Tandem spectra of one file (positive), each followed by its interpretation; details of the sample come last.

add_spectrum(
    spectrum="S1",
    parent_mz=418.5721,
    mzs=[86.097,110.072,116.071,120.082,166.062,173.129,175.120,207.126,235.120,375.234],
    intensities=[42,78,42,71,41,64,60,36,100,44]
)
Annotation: Small ions: 120.082 C8H10N+, 116.071 C5H10NO2+, 86.097 C5H12N+. Elutes at 213 s.

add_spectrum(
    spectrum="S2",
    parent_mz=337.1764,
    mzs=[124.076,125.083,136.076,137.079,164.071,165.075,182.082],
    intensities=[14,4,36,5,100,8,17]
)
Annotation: Ion formula probably C17H25N2O5+. Estimated probability 0.54. Elutes at 225 s.
Assigned peaks: 182.082 C9H12NO3+ (C8H13NO2 lost) | 164.071 C9H10NO2+ (C8H15NO3 lost) | 136.076 C8H10NO+ | 124.076 C7H10NO+

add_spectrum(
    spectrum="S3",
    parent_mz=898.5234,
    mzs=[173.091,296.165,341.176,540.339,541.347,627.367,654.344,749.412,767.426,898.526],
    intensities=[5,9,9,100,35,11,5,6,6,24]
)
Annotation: Ion formula probably C41H72N9O13+. Estimated probability 0.57. Elutes at 224 s.
Assigned peaks: 898.526 C41H72N9O13+ (precursor) | 654.344 C24H48N9O12+

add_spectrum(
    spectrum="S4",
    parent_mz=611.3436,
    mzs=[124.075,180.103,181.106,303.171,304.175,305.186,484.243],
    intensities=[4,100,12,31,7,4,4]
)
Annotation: Ion C33H47N4O7+, likely [M+H]+ of C33H46N4O7; structure open. Estimated probability 0.85. Elutes at 275 s.
Assigned peaks: 305.186 C17H25N2O3+ | 303.171 C17H23N2O3+ | 180.103 C10H14NO2+ | 124.075 C7H10NO+

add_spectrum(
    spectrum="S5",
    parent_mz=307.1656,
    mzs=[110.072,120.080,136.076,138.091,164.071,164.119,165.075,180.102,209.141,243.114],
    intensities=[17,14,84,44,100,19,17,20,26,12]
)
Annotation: Ion formula C16H23N2O4+; adduct and structure open. A better scan would help confirm this. Estimated probability 0.95. Elutes at 208 s.
Assigned peaks: 243.114 C14H15N2O2+ (C2H8O2 lost) | 180.102 C10H14NO2+ (C6H9NO2 lost) | 164.071 C9H10NO2+ (C7H13NO2 lost) | 138.091 C8H12NO+ (C8H11NO3 lost) | 136.076 C8H10NO+ (C8H13NO3 lost)

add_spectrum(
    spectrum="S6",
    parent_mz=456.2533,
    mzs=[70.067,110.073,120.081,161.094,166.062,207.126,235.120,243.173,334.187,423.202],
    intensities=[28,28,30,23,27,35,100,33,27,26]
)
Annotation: Small ions: 120.081 C8H10N+. Elutes at 235 s.

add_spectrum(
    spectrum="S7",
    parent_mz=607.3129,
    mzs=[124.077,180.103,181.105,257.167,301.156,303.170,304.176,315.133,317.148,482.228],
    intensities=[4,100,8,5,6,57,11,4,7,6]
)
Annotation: Ion C33H43N4O7+, likely [M+H]+ of C33H42N4O7; structure open. Class: Tetrapyrroles and derivatives. Estimated probability 0.88. Elutes at 267 s.
Assigned peaks: 303.170 C17H23N2O3+ | 301.156 C17H21N2O3+ | 257.167 C16H21N2O+ | 180.103 C10H14NO2+ | 124.077 C7H10NO+

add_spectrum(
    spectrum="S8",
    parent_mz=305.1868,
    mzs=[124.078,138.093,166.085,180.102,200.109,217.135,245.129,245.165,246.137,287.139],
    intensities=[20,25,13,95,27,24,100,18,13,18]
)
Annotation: Ion formula probably C17H25N2O3+. Estimated probability 0.54. Elutes at 227 s.
Assigned peaks: 246.137 C14H18N2O2+• | 245.165 C15H21N2O+ (C2H4O2 lost) | 245.129 C14H17N2O2+ (C3H8O lost) | 217.135 C13H17N2O+ (C4H8O2 lost) | 200.109 C13H14NO+ (C4H11NO2 lost) | 180.102 C10H14NO2+ (C7H11NO lost) | 138.093 C8H12NO+ (C9H13NO2 lost)

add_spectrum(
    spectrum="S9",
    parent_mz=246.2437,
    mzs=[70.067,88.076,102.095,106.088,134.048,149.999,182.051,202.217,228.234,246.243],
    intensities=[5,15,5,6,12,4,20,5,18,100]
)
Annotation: Ion formula C14H32NO2+; adduct and structure open. A better scan would help confirm this. Elutes at 275 s.

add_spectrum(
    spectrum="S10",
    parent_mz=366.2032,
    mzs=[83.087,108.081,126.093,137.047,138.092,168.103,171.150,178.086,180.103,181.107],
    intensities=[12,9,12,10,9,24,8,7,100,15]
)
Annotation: Ion C18H28N3O5+, likely [M+H]+ of C18H27N3O5; structure open. Estimated probability 0.72. Elutes at 194 s.
Assigned peaks: 180.103 C10H14NO2+ (C8H14N2O3 lost) | 171.150 C9H19N2O+ (C9H9NO4 lost) | 168.103 C9H14NO2+ (C9H14N2O3 lost) | 138.092 C8H12NO+ | 126.093 C7H12NO+ | 108.081 C7H10N+

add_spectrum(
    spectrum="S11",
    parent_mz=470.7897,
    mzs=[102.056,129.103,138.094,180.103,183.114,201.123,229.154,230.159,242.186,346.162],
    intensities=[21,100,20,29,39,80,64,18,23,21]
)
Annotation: Small ions: 129.103 C6H13N2O+, 102.056 C4H8NO2+. Elutes at 220 s.

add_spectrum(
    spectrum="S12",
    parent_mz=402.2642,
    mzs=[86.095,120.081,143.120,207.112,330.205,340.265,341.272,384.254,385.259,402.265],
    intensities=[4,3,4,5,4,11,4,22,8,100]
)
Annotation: Ion formula probably C24H36NO4+. Estimated probability 0.74. Elutes at 215 s.
Possible structures for C24H35NO4 [M+H]+ (probability): Aspochalasin J, CC1=CC2C=C(C)C(C)C3C(CC(C)C)NC(=O)C23OC(=O)C=CC(O)CCC1, p=27% | Amiaspochalasin B, CC1=CC2C3C(C)=CCCC(O)CC3C(=O)OC23C(=O)NC(CC(C)C)C3C1C, p=11% | CC1=CC2C=C(C)C(C)C3C(CC(C)C)NC(=O)C23OC(=O)C=CCC(O)CC1, p=9% | Amiaspochalasin A, CC1=CC2C=CCC(C)C(O)C=CCC(=O)OC23C(=O)NC(CC(C)C)C3C1C, p=7% | Aspochalasin D, CC1=CC2C=C(C)C(C)C3C(CC(C)C)N=C(O)C23C(=O)C=CC(O)C(O)CC1, p=6% | something else, p=40%
Assigned peaks: 402.265 C24H36NO4+ (precursor) | 384.254 C24H34NO3+ (H2O lost) | 341.272 C23H35NO+• | 340.265 C23H34NO+ (CH2O3 lost) | 120.081 C8H10N+

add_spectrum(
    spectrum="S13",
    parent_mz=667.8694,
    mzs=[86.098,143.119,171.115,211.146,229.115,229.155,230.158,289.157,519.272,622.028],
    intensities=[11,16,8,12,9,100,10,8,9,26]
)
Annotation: Small ions: 143.119 C7H15N2O+. Elutes at 254 s.

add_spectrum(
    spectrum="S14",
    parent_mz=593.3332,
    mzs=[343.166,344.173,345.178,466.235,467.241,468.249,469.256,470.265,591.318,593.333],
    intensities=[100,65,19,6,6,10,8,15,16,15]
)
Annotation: Ion C33H45N4O6+, likely [M+H]+ of C33H44N4O6; structure open. Estimated probability 0.88. Elutes at 252 s.
Possible structures for C33H44N4O6 [M+H]+ (probability): CCC1=C(C)C(=O)NC1CC1=NC(=Cc2[nH]c(CC3NC(=O)C(CC)C3C)c(C)c2CCC(=O)O)C(CCC(=O)O)=C1C (in silico), p=12% | CCC=C(C)C(Cc1[nH]c(C=C2N=C(CC3NC(=O)C(C)=C3CC)C(C)=C2CCC(=O)O)c(CCC(=O)O)c1C)NC=O, p=4% | something else, p=84%
Assigned peaks: 593.333 C33H45N4O6+ (precursor) | 470.265 C26H36N3O5+ (C7H9NO lost) | 468.249 C26H34N3O5+ (C7H11NO lost) | 466.235 C26H32N3O5+ (C7H13NO lost) | 344.173 C14H24N4O6+• | 343.166 C19H23N2O4+

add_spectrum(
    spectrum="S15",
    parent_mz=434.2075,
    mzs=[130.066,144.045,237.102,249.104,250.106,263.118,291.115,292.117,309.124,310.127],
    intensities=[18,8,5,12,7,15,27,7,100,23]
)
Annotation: Ion C25H28N3O4+, likely [M+H]+ of C25H27N3O4; structure open. A better scan would help confirm this. Estimated probability 0.73. Elutes at 276 s.
Assigned peaks: 309.124 C18H17N2O3+ (C7H11NO lost) | 291.115 C18H15N2O2+ (C7H13NO2 lost) | 263.118 C17H15N2O+ (C8H13NO3 lost) | 249.104 C16H13N2O+ (C9H15NO3 lost) | 237.102 C15H13N2O+ (C10H15NO3 lost) | 144.045 C9H6NO+ | 130.066 C9H8N+

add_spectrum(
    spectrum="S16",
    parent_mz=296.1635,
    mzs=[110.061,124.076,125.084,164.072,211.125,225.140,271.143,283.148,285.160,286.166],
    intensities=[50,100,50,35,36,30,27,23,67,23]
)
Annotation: Small ions: 110.061 C6H8NO+. Elutes at 250 s.

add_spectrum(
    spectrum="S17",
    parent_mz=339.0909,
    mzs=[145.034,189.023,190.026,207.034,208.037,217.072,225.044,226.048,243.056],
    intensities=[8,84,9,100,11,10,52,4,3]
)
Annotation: Reads as siloxane background ion. Estimated probability 0.95. Elutes at 241 s.

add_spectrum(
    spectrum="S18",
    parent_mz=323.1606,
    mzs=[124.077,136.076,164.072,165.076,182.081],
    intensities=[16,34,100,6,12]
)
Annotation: Ion formula probably C16H23N2O5+. Estimated probability 0.51. Elutes at 199 s.
Assigned peaks: 164.072 C9H10NO2+ (C7H13NO3 lost) | 136.076 C8H10NO+ (C8H13NO4 lost) | 124.077 C7H10NO+ (C9H13NO4 lost)

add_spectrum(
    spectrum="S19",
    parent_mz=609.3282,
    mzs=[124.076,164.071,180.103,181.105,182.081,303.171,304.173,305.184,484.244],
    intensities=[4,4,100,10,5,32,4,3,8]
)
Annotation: Ion C33H45N4O7+, likely [M+H]+ of C33H44N4O7; structure open. Estimated probability 0.87. Elutes at 278 s.
Possible structures for C33H44N4O7 [M+H]+ (probability): CCC1=C(C)C(Cc2[nH]c(Cc3[nH]c(CC4NC(=O)C(C)=C4CCO)c(C)c3CCC(=O)O)c(CCC(=O)O)c2C)NC1=O, p=30% | CC=C1C(=O)NC(Cc2[nH]c(Cc3[nH]c(=CC4NC(=O)C(C)C4CC)c(=CO)c3CCC(=O)O)c(CCC(=O)O)c2C)C1C, p=4% | CCC1C(=O)NC(Cc2[nH]c(Cc3[nH]c(C=C4NC(=O)C(C)C4CC)c(C)c3CCC(=O)O)c(CCC(=O)O)c2C)C1=CO, p=4% | something else, p=62%
Assigned peaks: 484.244 C26H34N3O6+ (C7H11NO lost) | 303.171 C17H23N2O3+ | 182.081 C9H12NO3+ | 180.103 C10H14NO2+

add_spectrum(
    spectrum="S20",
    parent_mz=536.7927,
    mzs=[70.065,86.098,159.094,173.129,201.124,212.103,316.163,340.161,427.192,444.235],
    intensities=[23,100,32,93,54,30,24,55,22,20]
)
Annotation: Small ions: 70.065 C4H8N+. Elutes at 205 s.

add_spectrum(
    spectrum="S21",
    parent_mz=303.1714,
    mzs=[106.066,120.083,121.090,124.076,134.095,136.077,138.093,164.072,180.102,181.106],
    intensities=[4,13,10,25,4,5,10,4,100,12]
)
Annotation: Ion formula probably C17H23N2O3+. Estimated probability 0.53. Elutes at 217 s.
Assigned peaks: 180.102 C10H14NO2+ (C7H9NO lost) | 164.072 C9H10NO2+ (C8H13NO lost) | 136.077 C8H10NO+ (C9H13NO2 lost) | 124.076 C7H10NO+ (C10H13NO2 lost) | 121.090 C8H11N+•

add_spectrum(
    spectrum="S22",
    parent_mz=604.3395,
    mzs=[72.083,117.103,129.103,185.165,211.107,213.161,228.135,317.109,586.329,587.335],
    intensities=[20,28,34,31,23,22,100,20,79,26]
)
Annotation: Neutral losses: H2O to 586.329. Small ions: 117.103 C5H13N2O+. Formula candidates: C35H46N3O6+ (81% of fragment height). Elutes at 200 s.

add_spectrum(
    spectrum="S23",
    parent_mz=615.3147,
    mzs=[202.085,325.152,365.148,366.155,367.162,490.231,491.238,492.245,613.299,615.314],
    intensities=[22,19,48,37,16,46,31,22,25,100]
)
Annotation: Formula candidates: C29H47N2O12+ (93% of fragment height). Elutes at 251 s.

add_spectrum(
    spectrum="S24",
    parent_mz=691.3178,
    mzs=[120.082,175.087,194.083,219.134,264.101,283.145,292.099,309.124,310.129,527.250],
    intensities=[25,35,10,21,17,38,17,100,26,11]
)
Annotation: Ion formula probably C33H47N4O12+. Estimated probability 0.71. Elutes at 195 s.
Assigned peaks: 309.124 C18H17N2O3+ | 283.145 C17H19N2O2+ | 219.134 C9H19N2O4+ | 194.083 C10H12NO3+ | 175.087 C10H11N2O+ | 120.082 C8H10N+

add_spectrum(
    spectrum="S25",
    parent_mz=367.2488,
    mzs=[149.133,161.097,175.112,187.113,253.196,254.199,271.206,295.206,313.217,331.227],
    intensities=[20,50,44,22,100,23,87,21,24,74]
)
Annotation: Tentatively Cortolone, CC12CCC(O)CC1CCC1C2C(=O)CC2(C)C1CCC2(O)C(O)CO (C21H34O5, [M+H]+). Estimated probability 0.56. Elutes at 263 s.
Possible structures for C21H34O5 [M+H]+ (probability): Cortolone, CC12CCC(O)CC1CCC1C2C(=O)CC2(C)C1CCC2(O)C(O)CO, p=56% | something else, p=44%
Assigned peaks: 331.227 C21H31O3+ (2 H2O lost) | 313.217 C21H29O2+ (3 H2O lost) | 295.206 C21H27O+ (H8O4 lost) | 271.206 C19H27O+ (C2H8O4 lost) | 253.196 C19H25+ (C2H10O5 lost) | 187.113 C13H15O+ (C8H20O4 lost) | 161.097 C11H13O+ | 149.133 C11H17+

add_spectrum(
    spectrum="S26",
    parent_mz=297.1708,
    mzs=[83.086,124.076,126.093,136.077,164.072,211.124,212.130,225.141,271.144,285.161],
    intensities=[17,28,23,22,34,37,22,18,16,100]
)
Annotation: Small ions: 136.077 C8H10NO+, 126.093 C7H12NO+, 83.086 C6H11+. Elutes at 251 s.

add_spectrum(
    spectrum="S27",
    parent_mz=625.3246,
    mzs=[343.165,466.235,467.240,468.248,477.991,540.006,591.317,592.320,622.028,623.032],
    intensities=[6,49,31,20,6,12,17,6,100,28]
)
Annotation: Ion formula probably C33H45N4O8+. The call may need more than this one scan. Much of the strong signal is not assigned to this ion. Elutes at 245 s.

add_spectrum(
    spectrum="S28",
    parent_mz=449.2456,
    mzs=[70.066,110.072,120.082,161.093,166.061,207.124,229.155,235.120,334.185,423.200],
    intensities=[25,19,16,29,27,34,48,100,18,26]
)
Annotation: Probably not a sample metabolite as such: magnesium adduct ion, MgC17H37N4O8+. Estimated probability 0.81. Elutes at 218 s.

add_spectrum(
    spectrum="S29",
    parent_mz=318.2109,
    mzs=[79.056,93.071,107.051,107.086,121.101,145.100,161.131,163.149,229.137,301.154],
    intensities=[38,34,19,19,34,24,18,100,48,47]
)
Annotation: Small ions: 107.086 C8H11+, 107.051 C7H7O+. Elutes at 269 s.

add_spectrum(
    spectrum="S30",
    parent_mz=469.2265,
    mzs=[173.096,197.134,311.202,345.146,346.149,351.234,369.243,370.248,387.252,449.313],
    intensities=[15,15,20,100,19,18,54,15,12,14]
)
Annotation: Ion formula probably C24H37O7S+. A better scan would help confirm this. Much of the strong signal is not assigned to this ion. Elutes at 261 s.

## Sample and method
Organism: Acinonyx jubatus
Instrument: maXis
Time: day 7 of diet change
Material: feces
Health: healthy
Study: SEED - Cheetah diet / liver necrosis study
